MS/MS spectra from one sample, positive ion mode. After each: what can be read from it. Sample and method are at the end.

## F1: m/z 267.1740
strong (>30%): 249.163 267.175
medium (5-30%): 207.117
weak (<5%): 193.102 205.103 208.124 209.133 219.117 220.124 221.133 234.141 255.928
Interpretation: Ion formula C19H23O+; adduct and structure open. Eluted at 2.9 min.

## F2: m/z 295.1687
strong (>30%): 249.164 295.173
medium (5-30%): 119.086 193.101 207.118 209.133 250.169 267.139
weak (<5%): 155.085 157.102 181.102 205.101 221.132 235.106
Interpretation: Precursor loses CH2O2 to 249.164. Formula candidates: C20H23O2+ (65% of fragment height); C12H27N2O4S+ (59% of fragment height). If C20H23O2+: fragments: 267.139 C18H19O2+, 249.164 C19H21+, 221.132 C17H17+, 209.133 C16H17+, 207.118 C16H15+, 205.101 C16H13+, 193.101 C15H13+, 157.102 C12H13+, 155.085 C12H11+, 119.086 C9H11+. Eluted at 2.9 min.

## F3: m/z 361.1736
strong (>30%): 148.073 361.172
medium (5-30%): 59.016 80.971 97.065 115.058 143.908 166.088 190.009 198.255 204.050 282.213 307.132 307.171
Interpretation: Tentative composition C17H26N2NaO5+. A better scan would help confirm this. Eluted at 2.9 min.

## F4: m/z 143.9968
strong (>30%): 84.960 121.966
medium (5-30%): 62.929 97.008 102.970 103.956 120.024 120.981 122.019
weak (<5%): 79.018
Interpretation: Likely inorganic or metal-containing ion. A better scan would help confirm this. (p = 0.78). Eluted at 3.0 min.

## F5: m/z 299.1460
strong (>30%): 299.145 [C13H24NaO6+ precursor]
medium (5-30%): 74.928 95.086 [C7H11+] 107.049 [C7H7O+] 107.085 [C8H11+] 133.102 [C10H13+] 145.101 [C11H13+] 159.081 [C11H11O+] 197.890 253.195
Interpretation: Tentative composition C13H24NaO6+. The call may need more than this one scan. (p = 0.60). Eluted at 3.0 min.

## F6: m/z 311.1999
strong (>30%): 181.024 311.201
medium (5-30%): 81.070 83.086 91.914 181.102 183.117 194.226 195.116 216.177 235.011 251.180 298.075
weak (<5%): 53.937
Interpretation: Ion formula C21H27O2+; adduct and structure open. A better scan would help confirm this. Eluted at 3.0 min.

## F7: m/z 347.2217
strong (>30%): 311.199 347.223 [C21H31O4+ precursor]
medium (5-30%): 81.070 [C6H9+] 91.054 [C7H7+] 95.086 [C7H11+] 105.070 [C8H9+] 107.085 [C8H11+] 119.085 [C9H11+] 133.102 [C10H13+] 147.117 [C11H15+] 157.102 [C12H13+] 159.118 [C12H15+] 271.205 [C19H27O+ loss of C2H4O3] 329.212 [C21H29O3+ loss of H2O]
Interpretation: Ion formula C21H31O4+; adduct and structure open. (p = 1.00). Eluted at 3.0 min.
Chance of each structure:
- Tetrahydrocortisone, CC12CCC(O)CC1CCC1C2C(=O)CC2(C)C1CCC2(O)C(=O)CO as [M+H-H2O]+ (30%)
- 21-hydroxy-5beta-pregnane-3,11,20-trione, CC12CC(=O)C3C(CCC4CC(=O)CCC43C)C1CCC2C(=O)CO as [M+H]+ (18%)
- CC12CCC(O)CC1=CCC1C2CCC2(C)C1CC1OC12C(=O)CO as [M+H]+ (10%)
- CC12CC(=O)C3C(CCC4CC5OC5CC43C)C1CCC2C(=O)CO as [M+H]+ (4%)
- something else (38%)

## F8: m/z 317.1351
strong (>30%): 89.060 [C4H9O2+] 317.136 [C16H22NaO5+ precursor]
medium (5-30%): 73.029 [C3H5O2+] 133.086 [C6H13O3+] 147.117 [C11H15+] 299.201
weak (<5%): 76.986 [CHO4+] 81.070 [C6H9+] 95.086 [C7H11+] 134.082 145.102 [C11H13+] 283.994
Interpretation: Tentative composition C16H22NaO5+. A better scan would help confirm this. (p = 0.87). Eluted at 3.1 min.

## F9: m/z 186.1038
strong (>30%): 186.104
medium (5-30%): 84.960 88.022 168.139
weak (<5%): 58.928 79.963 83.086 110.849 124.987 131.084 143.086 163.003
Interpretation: Small ions: 143.086 C11H11+, 83.086 C6H11+. Eluted at 3.1 min.

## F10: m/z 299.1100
strong (>30%): 195.063 [C8H12NaO4+] 213.073 [C8H14NaO5+ loss of C4H6O2] 299.110 [C12H20NaO7+ precursor]
medium (5-30%): 145.102 [C11H13+] 253.196 281.189
weak (<5%): 81.070 [C6H9+] 95.086 [C7H11+] 105.070 [C8H9+] 107.086 [C8H11+] 127.037 [C4H8NaO3+] 133.101 [C10H13+] 158.074 169.100
Interpretation: [M+Na]+ of C12H20O7; best candidate, uncertain: 3R-[3R-(3R-Hydroxybutyryloxy)-butyryloxy)buteric acid, CC(O)CC(=O)OC(C)CC(=O)OC(C)CC(=O)O. (p = 0.68). Eluted at 3.1 min.
Chance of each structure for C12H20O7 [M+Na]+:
- 3R-[3R-(3R-Hydroxybutyryloxy)-butyryloxy)buteric acid, CC(O)CC(=O)OC(C)CC(=O)OC(C)CC(=O)O (68%)
- something else (32%)

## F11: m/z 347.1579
strong (>30%): 204.063 [C9H11NNaO3+] 347.158 [C16H24N2NaO5+ precursor]
weak (<5%): 93.070 [C7H9+] 95.048 145.102 [C11H13+] 148.073 [C7H11NNaO+] 205.066 265.159 311.200
Interpretation: Tentative composition C16H24N2NaO5+. A better scan would help confirm this. (p = 0.72). Eluted at 3.1 min.

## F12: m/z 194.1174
strong (>30%): 135.044 [C8H7O2+ loss of C3H9N] 194.118 [C11H16NO2+ precursor]
medium (5-30%): 58.066 [C3H8N+] 71.952 111.968 112.979 130.989
weak (<5%): 107.049 [C7H7O+ loss of C4H9NO] 129.979 133.101 136.048 138.128 [C9H16N+ loss of C2O2]
Interpretation: Likely formula C11H16NO2 ([M]+, ion C11H16NO2+). (p = 0.81). Eluted at 3.1 min.
Chance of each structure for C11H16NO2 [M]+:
- (4-carboxyphenyl)methyl-trimethylazanium, C[N+](C)(C)Cc1ccc(C(=O)O)cc1 (48%)
- (3-carboxyphenyl)methyl-trimethylazanium, C[N+](C)(C)Cc1cccc(C(=O)O)c1 (3%)
- something else (49%)

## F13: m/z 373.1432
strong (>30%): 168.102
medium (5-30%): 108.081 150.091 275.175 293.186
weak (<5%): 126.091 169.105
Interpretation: Precursor loses SO3 to 293.186. Small ions: 150.091 C9H12NO+, 108.081 C7H10N+. Formula candidates: C16H25N2O6S+ (96% of fragment height). Eluted at 3.1 min.

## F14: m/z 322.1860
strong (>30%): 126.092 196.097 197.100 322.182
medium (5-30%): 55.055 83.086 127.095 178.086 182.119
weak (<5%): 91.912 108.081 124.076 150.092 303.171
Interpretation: Small ions: 126.092 C7H12NO+, 83.086 C6H11+, 55.055 C4H7+. Eluted at 3.1 min.

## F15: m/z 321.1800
strong (>30%): 126.091 [C7H12NO+] 196.097 [C10H14NO3+] 321.181 [C17H25N2O4+ precursor]
medium (5-30%): 55.055 [C4H7+] 83.086 [C6H11+] 178.086 [C10H12NO2+] 197.100 303.168
weak (<5%): 108.081 150.091 [C9H12NO+]
Interpretation: Tentative composition C17H25N2O4+. (p = 0.81). Eluted at 3.1 min.

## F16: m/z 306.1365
strong (>30%): 166.086 [C9H12NO2+] 180.102 [C10H14NO2+] 201.094 [C10H17O2S+] 288.127 [C13H22NO4S+ loss of H2O] 306.137 [C13H24NO5S+ precursor]
medium (5-30%): 87.026 [C4H7S+] 95.086 [C7H11+] 124.076 [C7H10NO+] 138.091 [C8H12NO+] 146.027 [C5H8NO2S+] 181.105 228.106 [C11H18NO2S+ loss of C2H6O3] 242.121 [C12H20NO2S+ loss of CH2O2 + H2O] 245.165
Interpretation: Likely formula C13H23NO5S ([M+H]+, ion C13H24NO5S+). A better scan would help confirm this. (p = 0.84). Eluted at 3.2 min.

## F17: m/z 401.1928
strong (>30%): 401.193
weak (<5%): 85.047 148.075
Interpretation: Tentative composition C21H30NaO6+. A better scan would help confirm this. Eluted at 3.2 min.

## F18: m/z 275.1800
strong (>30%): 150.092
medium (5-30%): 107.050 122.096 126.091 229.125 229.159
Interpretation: Small ions: 126.091 C7H12NO+. Eluted at 3.2 min.

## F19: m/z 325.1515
strong (>30%): 202.084 [C10H13NNaO2+]
medium (5-30%): 146.058 [C7H9NNaO+]
weak (<5%): 62.918 95.086 105.070 158.018 184.073 [C10H11NNaO+] 265.156 271.169
Interpretation: Likely formula C17H22N2O3 ([M+Na]+, ion C17H22N2NaO3+). (p = 0.72). Eluted at 3.2 min.

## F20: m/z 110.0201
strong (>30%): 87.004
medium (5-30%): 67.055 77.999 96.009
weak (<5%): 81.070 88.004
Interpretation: Reads as magnesium adduct ion (MgC2H4N3O+). A better scan would help confirm this. (p = 0.90). Eluted at 3.2 min.

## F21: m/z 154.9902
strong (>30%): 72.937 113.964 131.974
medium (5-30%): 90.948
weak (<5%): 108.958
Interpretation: Likely inorganic or metal-containing ion. (p = 0.80). Eluted at 3.2 min.

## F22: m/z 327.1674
strong (>30%): 202.084 [C10H13NNaO2+] 327.169 [C17H24N2NaO3+ precursor]
medium (5-30%): 148.073 [C7H11NNaO+] 203.088
weak (<5%): 55.055 [C4H7+] 71.003 85.981 97.033 110.071 148.085 179.107 [C11H15O2+] 245.070 273.149 [C17H21O3+ loss of H3N2Na]
Interpretation: Tentative composition C17H24N2NaO3+. (p = 0.69). Eluted at 3.2 min.

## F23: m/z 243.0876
strong (>30%): 243.088 [C12H11N4O2+ precursor]
medium (5-30%): 164.084 172.087 [C10H10N3+ loss of C2HNO2] 216.078 [C11H10N3O2+ loss of HCN]
weak (<5%): 83.049 [C5H7O+] 173.094 [C10H11N3+•]
Interpretation: [M+H]+ of C12H10N4O2; best candidate, uncertain: lumichrome, Cc1cc2nc3[nH]c(=O)[nH]c(=O)c3nc2cc1C. Likely class: Pteridines and derivatives. (p = 0.63). Eluted at 3.2 min.
Chance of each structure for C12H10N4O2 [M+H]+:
- lumichrome, Cc1cc2nc3[nH]c(=O)[nH]c(=O)c3nc2cc1C (63%)
- 9,10-dimethylbenzo[g]pteridine-2,4-dione, Cc1cccc2nc3c(=O)[nH]c(=O)nc-3n(C)c12 (6%)
- Cc1cc(C)c2nc3c(=O)[nH][nH]c(=O)c3nc2c1 (4%)
- something else (27%)

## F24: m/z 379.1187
strong (>30%): 215.180 [C16H23+] 379.119 [C17H24NaO6S+ precursor]
medium (5-30%): 91.054 [C7H7+] 216.183
weak (<5%): 58.066 89.060 [C4H9O2+] 119.086 [C9H11+] 133.101 [C10H13+] 159.117 [C12H15+] 163.075 [C10H11O2+] 261.185 288.252 297.150 299.126 [C16H20NaO4+ loss of CH4O2S]
Interpretation: Likely formula C17H24O6S ([M+Na]+, ion C17H24NaO6S+). This ion alone may not settle the call. (p = 0.83). Eluted at 3.3 min.

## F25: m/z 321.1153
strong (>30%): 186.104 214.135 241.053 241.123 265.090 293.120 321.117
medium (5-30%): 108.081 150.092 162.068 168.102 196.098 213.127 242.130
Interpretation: Precursor loses CO to 293.120. Small ions: 108.081 C7H10N+. Eluted at 3.3 min.

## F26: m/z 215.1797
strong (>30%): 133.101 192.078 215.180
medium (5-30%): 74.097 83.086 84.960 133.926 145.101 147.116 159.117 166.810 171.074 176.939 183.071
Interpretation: Ion formula C16H23+; adduct and structure open. A better scan would help confirm this. Eluted at 3.3 min.

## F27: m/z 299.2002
strong (>30%): 107.049 [C7H7O+] 253.195 [C19H25+ loss of CH2O2] 263.106 281.117 299.202 [C20H27O2+ precursor]
medium (5-30%): 121.101 [C9H13+] 133.065 [C9H9O+] 145.101 [C11H13+] 161.060 [C10H9O2+] 171.117 [C13H15+] 187.076 [C12H11O2+] 197.132 [C15H17+] 211.148 [C16H19+ loss of C4H8O2] 238.172 [C18H22+•]
Interpretation: Tentative composition C20H27O2+. (p = 0.50). Eluted at 3.3 min.

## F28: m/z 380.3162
strong (>30%): 91.054 [C7H7+] 380.317 [C23H42NO3+ precursor]
medium (5-30%): 58.066 [C3H8N+] 288.252 299.200
weak (<5%): 107.086 [C8H11+] 180.101 [C10H14NO2+] 239.174 253.195 306.816 335.239
Interpretation: Tentative composition C23H42NO3+. A better scan would help confirm this. (p = 0.90). Eluted at 3.3 min.

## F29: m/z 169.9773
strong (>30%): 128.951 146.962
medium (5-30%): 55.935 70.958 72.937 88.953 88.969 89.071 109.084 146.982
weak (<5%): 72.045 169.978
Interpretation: Likely inorganic or metal-containing ion. (p = 0.80). Eluted at 3.3 min.

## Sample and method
Source: Rattus norvegicus
Instrument: Q Exactive
Preparation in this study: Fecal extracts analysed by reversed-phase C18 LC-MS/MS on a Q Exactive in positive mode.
Treatment: control diet
Material: feces
Setting: chronic disruption of rhythms
Dataset: ONR Primary - Rat - fecal
